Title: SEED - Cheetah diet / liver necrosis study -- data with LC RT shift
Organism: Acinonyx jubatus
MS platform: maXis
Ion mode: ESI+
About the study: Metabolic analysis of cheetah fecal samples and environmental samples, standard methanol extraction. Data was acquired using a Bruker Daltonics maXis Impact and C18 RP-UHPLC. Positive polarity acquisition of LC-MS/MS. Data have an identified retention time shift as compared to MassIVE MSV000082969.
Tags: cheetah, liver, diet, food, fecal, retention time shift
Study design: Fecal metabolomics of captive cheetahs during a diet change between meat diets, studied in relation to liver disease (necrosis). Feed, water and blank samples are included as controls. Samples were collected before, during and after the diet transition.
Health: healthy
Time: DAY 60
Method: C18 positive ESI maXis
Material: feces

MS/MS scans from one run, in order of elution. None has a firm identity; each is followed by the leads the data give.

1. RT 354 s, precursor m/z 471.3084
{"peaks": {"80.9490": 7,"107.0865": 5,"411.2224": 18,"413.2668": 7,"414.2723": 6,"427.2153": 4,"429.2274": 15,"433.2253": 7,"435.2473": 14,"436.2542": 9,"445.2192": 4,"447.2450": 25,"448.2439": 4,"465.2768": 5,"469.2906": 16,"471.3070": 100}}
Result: Tentative composition C27H44NaO5+. Another ion of the same compound would help confirm this.

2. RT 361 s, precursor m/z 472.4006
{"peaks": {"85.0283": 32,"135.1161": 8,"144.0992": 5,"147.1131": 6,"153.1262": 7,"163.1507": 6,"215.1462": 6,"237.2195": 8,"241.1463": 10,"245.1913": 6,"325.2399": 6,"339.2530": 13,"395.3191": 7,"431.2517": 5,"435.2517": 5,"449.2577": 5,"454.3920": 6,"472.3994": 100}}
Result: Tentative composition C27H54NO5+.

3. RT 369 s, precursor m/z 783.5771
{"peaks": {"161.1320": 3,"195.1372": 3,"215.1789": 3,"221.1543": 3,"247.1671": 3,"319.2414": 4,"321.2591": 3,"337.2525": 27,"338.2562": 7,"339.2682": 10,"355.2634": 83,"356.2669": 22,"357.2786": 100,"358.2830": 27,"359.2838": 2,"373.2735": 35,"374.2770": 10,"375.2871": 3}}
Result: [M+H]+ of C48H78O8; a weak lead is CC(CCC(=O)O)C1CCC2C3C(O)CC4CC(OC(=O)CCC(C)C5CCC6C7C(O)CC8CC(O)CCC8(C)C7CC(O)C56C)CCC4(C)C3CCC12C or something close to it.
Possible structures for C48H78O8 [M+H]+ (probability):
CC(CCC(=O)O)C1CCC2C3C(O)CC4CC(OC(=O)CCC(C)C5CCC6C7C(O)CC8CC(O)CCC8(C)C7CC(O)C56C)CCC4(C)C3CCC12C, p=38%
CC(CCC(=O)OC1CCC2(C)C(C1)CC(O)C1C2CC(O)C2(C)C(C(C)CCC(=O)O)CCC12)C1CCC2C3CCC4CC(O)CCC4(C)C3CC(O)C12C, p=10%
CC(CCC(=O)OC1CCC2(C)C(C1)CC(O)C1C2CC(O)C2(C)C(C(C)CCC(=O)O)CCC12)C1CCC2C3C(O)CC4CC(O)CCC4(C)C3CCC12C, p=7%
not listed, p=45%
Annotated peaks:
373.2735: C24H37O3+
357.2786: C24H37O2+
355.2634: C24H35O2+
339.2682: C24H35O+
337.2525: C24H33O+

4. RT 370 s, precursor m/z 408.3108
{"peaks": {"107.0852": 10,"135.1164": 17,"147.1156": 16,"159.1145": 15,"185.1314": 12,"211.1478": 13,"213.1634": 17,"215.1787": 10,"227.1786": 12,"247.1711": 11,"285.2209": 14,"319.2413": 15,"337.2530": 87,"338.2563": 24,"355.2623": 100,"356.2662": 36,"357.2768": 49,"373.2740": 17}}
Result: [M+NH4]+ of C24H38O4; a weak lead is 7alpha-hydroxy-3-oxo-5beta-cholan-24-oate, CC(CCC(=O)O)C1CCC2C3C(O)CC4CC(=O)CCC4(C)C3CCC12C or something close to it. Likely class: Steroids and steroid derivatives.
Possible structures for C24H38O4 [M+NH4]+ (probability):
7alpha-hydroxy-3-oxo-5beta-cholan-24-oate, CC(CCC(=O)O)C1CCC2C3C(O)CC4CC(=O)CCC4(C)C3CCC12C, p=41%
12alpha-hydroxy-3-oxo-5beta-cholan-24-oate, CC(CCC(=O)O)C1CCC2C3CCC4CC(=O)CCC4(C)C3CC(O)C12C, p=24%
3beta-Hydroxy-11-oxo-5beta-cholan-24-oic Acid, CC(CCC(=O)O)C1CCC2C3CCC4CC(O)CCC4(C)C3C(=O)CC12C, p=6%
CC(CCC(=O)O)C1CCC2C3CC(=O)C4CC(O)CCC4(C)C3CCC12C, p=5%
not listed, p=24%
Annotated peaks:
373.2740: C24H37O3+ (loss of H2O + NH3)
355.2623: C24H35O2+ (loss of 2 H2O + NH3)
337.2530: C24H33O+ (loss of H9NO3)
319.2413: C24H31+ (loss of H11NO4)
215.1787: C16H23+ (loss of C8H19NO4)
213.1634: C16H21+ (loss of C8H21NO4)
211.1478: C16H19+ (loss of C8H23NO4)
185.1314: C14H17+
147.1156: C11H15+
135.1164: C10H15+
107.0852: C8H11+

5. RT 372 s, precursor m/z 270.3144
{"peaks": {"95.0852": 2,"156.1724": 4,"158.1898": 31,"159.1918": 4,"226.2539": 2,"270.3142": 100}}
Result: Likely Dimethyldioctylammonium, CCCCCCCC[N+](C)(C)CCCCCCCC (C18H40N, [M]+).
Possible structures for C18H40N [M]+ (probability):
Dimethyldioctylammonium, CCCCCCCC[N+](C)(C)CCCCCCCC, p=83%
not listed, p=17%
Annotated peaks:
270.3142: C18H40N+ precursor
158.1898: C10H24N+ (loss of C8H16)

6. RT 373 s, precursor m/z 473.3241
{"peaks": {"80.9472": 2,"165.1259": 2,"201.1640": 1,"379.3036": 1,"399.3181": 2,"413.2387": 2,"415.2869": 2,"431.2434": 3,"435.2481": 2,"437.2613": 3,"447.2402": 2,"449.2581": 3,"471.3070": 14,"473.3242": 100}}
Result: Tentative composition C27H46NaO5+. This scan alone may not settle the call.

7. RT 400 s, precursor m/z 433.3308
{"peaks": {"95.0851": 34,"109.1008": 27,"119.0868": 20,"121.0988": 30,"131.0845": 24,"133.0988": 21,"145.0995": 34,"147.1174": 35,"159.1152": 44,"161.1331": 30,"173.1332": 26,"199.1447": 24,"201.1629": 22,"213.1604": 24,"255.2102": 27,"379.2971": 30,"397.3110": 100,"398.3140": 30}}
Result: Likely formula C27H46O5 ([M+H-H2O]+, ion C27H45O4+). This scan alone may not settle the call.
Possible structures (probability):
3beta,7alpha-Dihydroxy-5-cholestenoate, CC(CCCC(C)C1CCC2C3C(O)C=C4CC(O)CCC4(C)C3CCC12C)C(=O)O as [M+H]+, p=8%
1beta,3alpha,7alpha-trihydroxy-5beta-cholestan-26-oic acid, CC(CCCC(C)C1CCC2C3C(O)CC4CC(O)CC(O)C4(C)C3CCC12C)C(=O)O as [M+H-H2O]+, p=8%
3beta,4beta-dihydroxycholest-5-en-26-oate, CC(CCCC(C)C1CCC2C3CC=C4C(O)C(O)CCC4(C)C3CCC12C)C(=O)O as [M+H]+, p=4%
not listed, p=80%
Annotated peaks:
379.2971: C27H39O+ (loss of 3 H2O)
255.2102: C19H27+ (loss of C8H18O4)
201.1629: C15H21+
159.1152: C12H15+
145.0995: C11H13+
131.0845: C10H11+
109.1008: C8H13+
95.0851: C7H11+

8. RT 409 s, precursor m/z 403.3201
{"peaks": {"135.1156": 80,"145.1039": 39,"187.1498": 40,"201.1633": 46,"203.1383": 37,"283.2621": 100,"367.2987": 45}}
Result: Likely formula C26H42O3 ([M+H]+, ion C26H43O3+).
Possible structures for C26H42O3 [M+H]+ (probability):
C=C1C(O)CC(=CC=C2CCCC3(C)C2CCC3C(C)CCCC(C)O)CC1O, p=31%
C=C1C(=CC=C2CCCC3(C)C2CCC3C(C)CCC(C)(C)O)CC(O)CC1O, p=8%
C=C1C(O)CC(=CC=C2CCCC3(C)C2CCC3C(C)CCC(C)(C)O)CC1O, p=5%
C=C1C(O)CC(=CC=C2CCCC3(C)C(CCCCC(C)(C)O)CCC23)CC1O, p=5%
not listed, p=51%
Annotated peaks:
367.2987: C26H39O+ (loss of 2 H2O)
283.2621: C18H35O2+ (loss of C8H8O)
201.1633: C15H21+
135.1156: C10H15+

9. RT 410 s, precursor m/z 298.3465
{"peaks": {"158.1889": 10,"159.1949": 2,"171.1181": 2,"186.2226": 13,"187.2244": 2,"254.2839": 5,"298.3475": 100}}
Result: Composition C20H44N+; not identified further. This scan alone may not settle the call.

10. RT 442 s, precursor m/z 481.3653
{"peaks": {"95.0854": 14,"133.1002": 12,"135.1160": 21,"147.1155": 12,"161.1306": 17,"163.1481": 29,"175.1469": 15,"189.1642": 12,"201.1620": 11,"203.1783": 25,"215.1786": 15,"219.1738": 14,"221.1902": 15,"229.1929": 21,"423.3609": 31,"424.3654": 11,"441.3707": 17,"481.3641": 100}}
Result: Likely formula C30H50O3 ([M+Na]+, ion C30H50NaO3+).
Annotated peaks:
481.3641: C30H50NaO3+ precursor
423.3609: C30H47O+ (loss of H3NaO2)
221.1902: C15H25O+
219.1738: C15H23O+
215.1786: C16H23+
203.1783: C15H23+
201.1620: C15H21+
175.1469: C13H19+
163.1481: C12H19+
147.1155: C11H15+
135.1160: C10H15+
133.1002: C10H13+
95.0854: C7H11+

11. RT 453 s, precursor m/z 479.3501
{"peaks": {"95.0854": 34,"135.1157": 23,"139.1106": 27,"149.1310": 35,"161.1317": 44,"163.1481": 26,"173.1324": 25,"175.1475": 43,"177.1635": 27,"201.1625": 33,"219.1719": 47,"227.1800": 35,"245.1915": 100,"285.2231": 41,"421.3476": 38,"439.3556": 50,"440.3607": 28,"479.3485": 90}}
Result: Small ions: 173.1324 C13H17+, 163.1481 C12H19+, 161.1317 C12H17+, 149.1310 C11H17+, 135.1157 C10H15+, 95.0854 C7H11+.

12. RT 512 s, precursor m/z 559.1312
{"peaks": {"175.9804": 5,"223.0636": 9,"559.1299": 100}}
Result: Tentative composition C25H27N4O7S2+. This scan alone may not settle the call.

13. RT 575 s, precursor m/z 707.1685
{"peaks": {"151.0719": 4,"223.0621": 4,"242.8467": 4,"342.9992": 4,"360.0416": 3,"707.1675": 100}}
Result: Reads as siloxane background ion. This scan alone may not settle the call.

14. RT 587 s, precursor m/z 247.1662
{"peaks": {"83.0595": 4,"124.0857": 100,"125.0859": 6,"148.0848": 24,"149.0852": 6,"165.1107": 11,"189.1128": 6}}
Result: Tentative composition C12H19N6+.
Annotated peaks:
189.1128: C10H13N4+ (loss of C2H6N2)
124.0857: C6H10N3+ (loss of C6H9N3)
83.0595: C4H7N2+ (loss of C8H12N4)

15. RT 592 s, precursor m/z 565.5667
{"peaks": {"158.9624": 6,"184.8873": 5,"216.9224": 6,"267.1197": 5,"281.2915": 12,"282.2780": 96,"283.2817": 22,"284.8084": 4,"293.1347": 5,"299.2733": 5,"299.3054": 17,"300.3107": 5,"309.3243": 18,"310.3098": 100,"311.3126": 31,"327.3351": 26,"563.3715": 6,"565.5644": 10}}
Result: Likely N-[2-(hexadecanoylamino)ethyl]octadecanamide, CCCCCCCCCCCCCCCCCC(=O)NCCNC(=O)CCCCCCCCCCCCCCC or a close isomer (C36H72N2O2, [M+H]+).
Possible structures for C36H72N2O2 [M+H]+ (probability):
N-[2-(hexadecanoylamino)ethyl]octadecanamide, CCCCCCCCCCCCCCCCCC(=O)NCCNC(=O)CCCCCCCCCCCCCCC, p=72%
not listed, p=28%
Annotated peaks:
565.5644: C36H73N2O2+ precursor
327.3351: C20H43N2O+
310.3098: C20H40NO+
309.3243: C20H41N2+
299.3054: C18H39N2O+
299.2733: C22H35+
282.2780: C18H36NO+
